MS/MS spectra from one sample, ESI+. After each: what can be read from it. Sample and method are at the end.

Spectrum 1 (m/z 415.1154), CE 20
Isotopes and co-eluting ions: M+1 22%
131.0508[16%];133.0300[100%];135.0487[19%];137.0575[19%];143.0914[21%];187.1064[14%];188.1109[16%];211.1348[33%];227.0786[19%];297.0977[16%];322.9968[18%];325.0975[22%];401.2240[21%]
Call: Best ion formula, uncertain: C20H24KO7+. This ion alone may not settle the call. Much of the strong signal is not assigned to this ion. Observed at 0.3 min.

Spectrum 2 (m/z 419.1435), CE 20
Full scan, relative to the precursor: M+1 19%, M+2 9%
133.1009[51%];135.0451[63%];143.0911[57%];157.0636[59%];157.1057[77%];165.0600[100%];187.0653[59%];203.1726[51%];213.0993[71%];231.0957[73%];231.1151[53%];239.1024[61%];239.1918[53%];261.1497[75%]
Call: Best ion formula, uncertain: C20H28KO7+. This ion alone may not settle the call. Much of the strong signal is not assigned to this ion. Observed at 0.3 min.

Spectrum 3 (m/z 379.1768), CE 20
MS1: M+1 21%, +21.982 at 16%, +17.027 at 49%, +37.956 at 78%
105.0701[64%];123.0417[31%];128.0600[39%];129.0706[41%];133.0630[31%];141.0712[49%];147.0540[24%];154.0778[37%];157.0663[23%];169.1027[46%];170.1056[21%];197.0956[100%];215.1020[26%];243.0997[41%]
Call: C20H27O7+; most likely C20H26O7 as [M+H]+. No structure assigned. Observed at 0.3 min.

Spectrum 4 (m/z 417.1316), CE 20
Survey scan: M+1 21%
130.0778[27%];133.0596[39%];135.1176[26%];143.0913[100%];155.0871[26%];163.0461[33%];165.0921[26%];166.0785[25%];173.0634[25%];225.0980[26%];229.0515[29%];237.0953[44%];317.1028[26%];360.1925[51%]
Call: Best ion formula, uncertain: C20H26KO7+. This ion alone may not settle the call. Much of the strong signal is not assigned to this ion. Observed at 0.3 min.

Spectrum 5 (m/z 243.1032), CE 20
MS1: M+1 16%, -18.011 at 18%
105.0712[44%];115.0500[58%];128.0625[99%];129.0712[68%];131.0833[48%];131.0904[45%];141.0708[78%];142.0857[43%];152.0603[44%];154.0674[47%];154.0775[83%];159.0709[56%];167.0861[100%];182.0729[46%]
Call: Best ion formula, uncertain: C15H15O3+. A better scan would help confirm this. Much of the strong signal is not assigned to this ion. Observed at 0.3 min.

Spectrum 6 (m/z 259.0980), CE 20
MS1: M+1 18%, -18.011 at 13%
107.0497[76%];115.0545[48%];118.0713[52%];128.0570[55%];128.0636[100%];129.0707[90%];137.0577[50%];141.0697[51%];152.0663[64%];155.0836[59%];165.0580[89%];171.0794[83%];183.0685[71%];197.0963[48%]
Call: Composition C15H15O4+; not identified further. A better scan would help confirm this. Much of the strong signal is not assigned to this ion. Observed at 0.3 min.

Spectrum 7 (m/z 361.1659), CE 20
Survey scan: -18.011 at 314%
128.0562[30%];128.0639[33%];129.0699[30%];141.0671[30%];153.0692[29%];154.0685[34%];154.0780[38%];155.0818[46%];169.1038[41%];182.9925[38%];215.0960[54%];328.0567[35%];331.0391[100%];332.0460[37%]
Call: Best ion formula, uncertain: C20H25O6+. This ion alone may not settle the call. Much of the strong signal is not assigned to this ion. Observed at 0.4 min.

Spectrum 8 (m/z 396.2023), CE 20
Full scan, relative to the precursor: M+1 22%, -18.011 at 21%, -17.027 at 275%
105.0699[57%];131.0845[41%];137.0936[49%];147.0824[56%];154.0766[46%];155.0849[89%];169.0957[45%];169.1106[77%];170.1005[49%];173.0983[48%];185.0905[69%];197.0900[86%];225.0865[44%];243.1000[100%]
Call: Best ion formula, uncertain: C20H30NO7+. This ion alone may not settle the call. Much of the strong signal is not assigned to this ion. Observed at 0.4 min.

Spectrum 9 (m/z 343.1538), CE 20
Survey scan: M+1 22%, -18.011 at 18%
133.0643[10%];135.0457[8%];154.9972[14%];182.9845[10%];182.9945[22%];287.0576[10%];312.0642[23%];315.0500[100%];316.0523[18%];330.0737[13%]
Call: Best ion formula, uncertain: C20H23O5+. A better scan would help confirm this. Much of the strong signal is not assigned to this ion. Observed at 0.4 min.

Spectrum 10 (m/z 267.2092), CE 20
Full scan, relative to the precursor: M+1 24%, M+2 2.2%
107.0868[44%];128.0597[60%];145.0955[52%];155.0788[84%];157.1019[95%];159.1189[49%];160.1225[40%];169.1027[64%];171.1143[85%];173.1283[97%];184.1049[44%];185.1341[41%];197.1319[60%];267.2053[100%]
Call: Low-mass fragments fit 157.1019 C12H13+, 107.0868 C8H11+. Formula: undetermined. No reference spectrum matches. Observed at 0.4 min.

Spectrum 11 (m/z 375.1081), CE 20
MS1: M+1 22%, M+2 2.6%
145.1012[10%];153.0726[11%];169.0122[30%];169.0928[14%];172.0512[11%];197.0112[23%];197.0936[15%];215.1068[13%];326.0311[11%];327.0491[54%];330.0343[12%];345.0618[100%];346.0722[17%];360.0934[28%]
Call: Tentatively skullcapflavone II, COc1cccc(O)c1-c1cc(=O)c2c(O)c(OC)c(OC)c(OC)c2o1 or a related isomer (C19H18O8, [M+H]+). Class: Flavonoids. Observed at 0.4 min.
Structure candidates for C19H18O8 [M+H]+, most likely first: skullcapflavone II, COc1cccc(O)c1-c1cc(=O)c2c(O)c(OC)c(OC)c(OC)c2o1 (0.10); COc1cc(-c2cc(=O)c3c(OC)c(O)c(OC)c(OC)c3o2)ccc1O (0.05); 6,2'-dihydroxy-5,7,8,6'-tetramethoxyflavone, COc1cccc(O)c1-c1cc(=O)c2c(OC)c(O)c(OC)c(OC)c2o1 (0.04); 8-Methoxycirsilineol, COc1cc(-c2cc(=O)c3c(O)c(OC)c(OC)c(OC)c3o2)ccc1O (0.04); something else (0.77)

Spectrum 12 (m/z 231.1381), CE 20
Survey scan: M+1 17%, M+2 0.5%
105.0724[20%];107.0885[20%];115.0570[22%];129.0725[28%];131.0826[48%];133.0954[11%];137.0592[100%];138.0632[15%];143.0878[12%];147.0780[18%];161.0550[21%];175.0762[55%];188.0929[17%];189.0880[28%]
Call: Losses from the precursor: C4H8 to 175.0762. Peaks explained: 175.0762 C11H11O2+, 137.0592 C8H9O2+. Best ion formula, uncertain: C15H19O2+. Much of the strong signal is not assigned to this ion. Observed at 0.5 min.

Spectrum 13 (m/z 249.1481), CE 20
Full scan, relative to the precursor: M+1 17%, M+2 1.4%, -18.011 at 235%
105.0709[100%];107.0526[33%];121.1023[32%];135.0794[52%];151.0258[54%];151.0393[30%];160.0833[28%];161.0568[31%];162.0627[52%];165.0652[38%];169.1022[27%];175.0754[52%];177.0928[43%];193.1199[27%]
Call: Main product ions: 135.0794 C9H11O+, 105.0709 C8H9+. Composition C15H21O3+; not identified further. Much of the strong signal is not assigned to this ion. Observed at 0.5 min.

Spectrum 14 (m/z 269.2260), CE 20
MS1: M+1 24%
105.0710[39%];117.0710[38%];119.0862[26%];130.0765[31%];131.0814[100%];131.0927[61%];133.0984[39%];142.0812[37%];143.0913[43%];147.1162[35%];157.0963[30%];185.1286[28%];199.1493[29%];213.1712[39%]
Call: Low-mass fragments fit 119.0862 C9H11+, 117.0710 C9H9+, 105.0710 C8H9+. Formula: undetermined. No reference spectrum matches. Observed at 1.0 min.

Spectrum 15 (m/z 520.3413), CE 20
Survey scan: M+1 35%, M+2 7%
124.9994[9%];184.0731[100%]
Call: Fragment formulas: 184.0731 C5H15NO4P+, 124.9994 C2H6O4P+. C26H51NO7P+; most likely C26H50NO7P as [M+H]+. No structure assigned. Class: Glycerophospholipids. Observed at 1.6 min.

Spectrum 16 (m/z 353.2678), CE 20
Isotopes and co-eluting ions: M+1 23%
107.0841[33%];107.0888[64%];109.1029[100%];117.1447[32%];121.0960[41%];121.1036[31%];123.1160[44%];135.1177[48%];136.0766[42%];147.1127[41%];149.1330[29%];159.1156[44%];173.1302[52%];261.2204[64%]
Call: Composition C21H37O4+; not identified further. Much of the strong signal is not assigned to this ion. Observed at 1.6 min.

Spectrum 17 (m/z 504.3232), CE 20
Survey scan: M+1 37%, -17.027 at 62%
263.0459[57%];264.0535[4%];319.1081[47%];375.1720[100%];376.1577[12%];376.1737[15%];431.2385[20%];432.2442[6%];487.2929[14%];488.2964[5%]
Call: Tentatively CC(C)(C)c1cc2c(c(C(C)(C)C)c1)OP(=O)(O)Oc1c(cc(C(C)(C)C)cc1C(C)(C)C)C2 (C29H43O4P, [M+NH4]+). Observed at 1.8 min.
Structure candidates for C29H43O4P [M+NH4]+, most likely first: CC(C)(C)c1cc2c(c(C(C)(C)C)c1)OP(=O)(O)Oc1c(cc(C(C)(C)C)cc1C(C)(C)C)C2 (0.60); something else (0.40)

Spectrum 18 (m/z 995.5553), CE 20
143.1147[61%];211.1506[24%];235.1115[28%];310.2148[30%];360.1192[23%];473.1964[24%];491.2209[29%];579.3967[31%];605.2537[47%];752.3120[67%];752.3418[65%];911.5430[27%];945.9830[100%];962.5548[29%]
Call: Likely multiply charged ion. This ion alone may not settle the call. The spectrum may be mixed. Observed at 1.8 min.

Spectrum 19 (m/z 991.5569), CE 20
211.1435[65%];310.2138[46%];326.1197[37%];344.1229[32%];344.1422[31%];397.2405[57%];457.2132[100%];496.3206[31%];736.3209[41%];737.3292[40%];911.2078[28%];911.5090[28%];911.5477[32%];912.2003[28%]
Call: Likely multiply charged ion. This ion alone may not settle the call. The spectrum may be mixed. Observed at 2.0 min.

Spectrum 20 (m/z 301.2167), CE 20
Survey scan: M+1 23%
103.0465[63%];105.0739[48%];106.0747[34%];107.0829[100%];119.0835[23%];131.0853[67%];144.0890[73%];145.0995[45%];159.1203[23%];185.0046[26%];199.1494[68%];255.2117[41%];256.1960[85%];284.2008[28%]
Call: Losses from the precursor: CH2O2 to 255.2117. Peaks explained: 255.2117 C19H27+, 199.1494 C15H19+, 131.0853 C10H11+. Best ion formula, uncertain: C20H29O2+. Much of the strong signal is not assigned to this ion. Observed at 2.2 min.

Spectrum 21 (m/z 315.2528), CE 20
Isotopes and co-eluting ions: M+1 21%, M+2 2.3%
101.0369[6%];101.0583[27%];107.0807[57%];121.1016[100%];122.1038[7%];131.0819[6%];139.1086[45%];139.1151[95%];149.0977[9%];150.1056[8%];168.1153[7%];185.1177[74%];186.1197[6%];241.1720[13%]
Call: Fragments: 185.1177 C10H17O3+, 121.1016 C9H13+, 101.0583 C5H9O2+. Tentatively Dibutyl sebacate, CCCCOC(=O)CCCCCCCCC(=O)OCCCC (C18H34O4, [M+H]+). Much of the strong signal is not assigned to this ion. Observed at 2.3 min.

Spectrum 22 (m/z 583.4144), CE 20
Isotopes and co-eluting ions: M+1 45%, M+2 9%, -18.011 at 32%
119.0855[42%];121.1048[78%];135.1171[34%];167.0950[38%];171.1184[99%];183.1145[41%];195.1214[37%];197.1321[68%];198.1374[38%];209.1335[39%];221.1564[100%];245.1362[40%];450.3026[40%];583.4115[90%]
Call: Peaks explained: 209.1335 C16H17+, 197.1321 C15H17+, 135.1171 C10H15+, 119.0855 C9H11+. Best ion formula, uncertain: C40H55O3+. Much of the strong signal is not assigned to this ion. Observed at 2.5 min.

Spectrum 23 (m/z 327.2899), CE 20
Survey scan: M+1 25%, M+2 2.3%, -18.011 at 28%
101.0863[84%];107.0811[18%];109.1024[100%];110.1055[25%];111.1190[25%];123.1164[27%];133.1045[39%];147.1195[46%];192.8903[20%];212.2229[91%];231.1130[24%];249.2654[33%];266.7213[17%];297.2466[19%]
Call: Best ion formula, uncertain: C20H39O3+. A better scan would help confirm this. Much of the strong signal is not assigned to this ion. Observed at 2.6 min.

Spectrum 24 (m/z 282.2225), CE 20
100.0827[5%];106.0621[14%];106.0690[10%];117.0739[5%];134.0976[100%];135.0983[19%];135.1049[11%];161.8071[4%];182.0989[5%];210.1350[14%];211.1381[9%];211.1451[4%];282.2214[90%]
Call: [M+H]+ of C20H27N; probably DBDPA, CC(C)(C)c1ccc(Nc2ccc(C(C)(C)C)cc2)cc1 or a near isomer. Class: Benzene and substituted derivatives. A better scan would help confirm this. Observed at 2.7 min.
Structure candidates for C20H27N [M+H]+, most likely first: DBDPA, CC(C)(C)c1ccc(Nc2ccc(C(C)(C)C)cc2)cc1 (0.42); N-phenyl-4-(2,4,4-trimethylpentan-2-yl)aniline, CC(C)(C)CC(C)(C)c1ccc(Nc2ccccc2)cc1 (0.20); something else (0.38)

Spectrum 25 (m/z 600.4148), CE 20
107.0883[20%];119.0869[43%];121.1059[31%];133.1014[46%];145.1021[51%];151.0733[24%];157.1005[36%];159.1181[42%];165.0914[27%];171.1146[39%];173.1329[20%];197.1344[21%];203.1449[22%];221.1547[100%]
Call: Low-mass fragments fit 173.1329 C13H17+, 145.1021 C11H13+, 133.1014 C10H13+. Formula: undetermined. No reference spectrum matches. Observed at 2.7 min.

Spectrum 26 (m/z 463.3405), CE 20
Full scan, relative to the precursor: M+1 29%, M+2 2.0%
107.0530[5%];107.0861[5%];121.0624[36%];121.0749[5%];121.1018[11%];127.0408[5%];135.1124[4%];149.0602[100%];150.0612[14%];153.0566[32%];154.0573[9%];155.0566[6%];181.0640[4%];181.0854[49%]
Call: Best ion formula, uncertain: C28H47O5+. Observed at 2.7 min.

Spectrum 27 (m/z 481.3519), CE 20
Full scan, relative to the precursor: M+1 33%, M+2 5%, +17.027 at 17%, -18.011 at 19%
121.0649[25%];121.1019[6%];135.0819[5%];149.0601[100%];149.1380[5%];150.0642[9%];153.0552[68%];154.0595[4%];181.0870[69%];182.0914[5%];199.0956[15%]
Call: Tentatively CCCCCCCCCCCCCCCC(O)CC(=O)OCCCc1cc(O)c(O)c(OC)c1 or a related isomer (C28H48O6, [M+H]+). Class: Fatty Acyls. Observed at 2.7 min.
Structure candidates for C28H48O6 [M+H]+, most likely first: CCCCCCCCCCCCCCCC(O)CC(=O)OCCCc1cc(O)c(O)c(OC)c1 (0.10); CCCCCCC(C)CCCCCCCC(O)CC(=O)OCCCc1cc(O)c(O)c(OC)c1 (in silico) (0.05); something else (0.85)

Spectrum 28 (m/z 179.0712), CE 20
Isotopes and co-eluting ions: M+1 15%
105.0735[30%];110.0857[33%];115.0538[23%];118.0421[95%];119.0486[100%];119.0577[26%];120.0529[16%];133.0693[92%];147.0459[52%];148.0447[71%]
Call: Losses from the precursor: CH4O to 147.0459. C10H11O3+; most likely C10H10O3 as [M+H]+. No structure assigned. Observed at 2.7 min.

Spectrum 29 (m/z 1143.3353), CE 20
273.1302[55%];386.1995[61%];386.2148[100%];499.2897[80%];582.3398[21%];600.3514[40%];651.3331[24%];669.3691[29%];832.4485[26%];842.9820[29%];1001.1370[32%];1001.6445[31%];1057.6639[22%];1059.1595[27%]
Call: Likely multiply charged ion. This ion alone may not settle the call. The spectrum may be mixed. Observed at 2.8 min.

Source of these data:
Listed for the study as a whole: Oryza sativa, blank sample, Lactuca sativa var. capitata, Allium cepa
Mass spectrometer: Waters Xevo G2 Q-Tof
Run details: organism: Helianthus annuus; tissue: leaf, stem; growth med: soil (promix and vermiculite); cultivar: Big smile
Study: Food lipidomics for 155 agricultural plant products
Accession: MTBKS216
